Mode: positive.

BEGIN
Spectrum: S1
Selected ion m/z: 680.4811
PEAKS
* 680.4792 -> 15 "C42H67NO4P+ precursor",
* 663.4520 -> 100 "C42H64O4P+ (loss of NH3)",
* 607.3895 -> 48 "C38H56O4P+ (loss of C4H11N)",
* 551.3270 -> 29 "C34H48O4P+",
* 495.2645 -> 21 "C30H40O4P+",
* 439.2028 -> 7 "C26H32O4P+",
* 383.1405 -> 2
END
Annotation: [M+NH4]+ of C42H63O4P, probably Tris(2,4-di-tert-butylphenyl)phosphate, CC(C)(C)c1ccc(OP(=O)(Oc2ccc(C(C)(C)C)cc2C(C)(C)C)Oc2ccc(C(C)(C)C)cc2C(C)(C)C)c(C(C)(C)C)c1. RT = 454 s.
Candidates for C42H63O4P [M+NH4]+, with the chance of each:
Tris(2,4-di-tert-butylphenyl)phosphate, CC(C)(C)c1ccc(OP(=O)(Oc2ccc(C(C)(C)C)cc2C(C)(C)C)Oc2ccc(C(C)(C)C)cc2C(C)(C)C)c(C(C)(C)C)c1, p=0.73
tris(3,5-ditert-butylphenyl) phosphate, CC(C)(C)c1cc(OP(=O)(Oc2cc(C(C)(C)C)cc(C(C)(C)C)c2)Oc2cc(C(C)(C)C)cc(C(C)(C)C)c2)cc(C(C)(C)C)c1, p=0.04
something else, p=0.23

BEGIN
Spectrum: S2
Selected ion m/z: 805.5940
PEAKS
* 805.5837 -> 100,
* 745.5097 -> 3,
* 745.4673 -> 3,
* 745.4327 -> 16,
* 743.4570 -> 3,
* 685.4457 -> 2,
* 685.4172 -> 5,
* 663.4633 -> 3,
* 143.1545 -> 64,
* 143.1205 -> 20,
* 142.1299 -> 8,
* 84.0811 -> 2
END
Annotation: Tentative composition C46H86KO8+. Another ion of the same compound would help confirm this. RT = 455 s

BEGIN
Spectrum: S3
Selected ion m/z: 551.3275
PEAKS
* 551.3279 -> 100 "C34H48O4P+ precursor",
* 549.5640 -> 1,
* 495.2635 -> 50 "C30H40O4P+ (loss of C4H8)",
* 439.2229 -> 3,
* 439.1986 -> 14,
* 383.1407 -> 13 "C22H24O4P+",
* 327.0962 -> 1,
* 327.0773 -> 3 "C18H16O4P+"
END
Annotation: Tentatively bis(2,4-ditert-butylphenyl) phenyl phosphate, CC(C)(C)c1ccc(OP(=O)(Oc2ccccc2)Oc2ccc(C(C)(C)C)cc2C(C)(C)C)c(C(C)(C)C)c1 or a related isomer (C34H47O4P, [M+H]+). RT = 457 s.
Candidates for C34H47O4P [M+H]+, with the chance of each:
bis(2,4-ditert-butylphenyl) phenyl phosphate, CC(C)(C)c1ccc(OP(=O)(Oc2ccccc2)Oc2ccc(C(C)(C)C)cc2C(C)(C)C)c(C(C)(C)C)c1, p=0.33
something else, p=0.67

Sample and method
Source: Mus musculus
Run type: standard
Material: lipid standards
Strain: C57BL/6
Study: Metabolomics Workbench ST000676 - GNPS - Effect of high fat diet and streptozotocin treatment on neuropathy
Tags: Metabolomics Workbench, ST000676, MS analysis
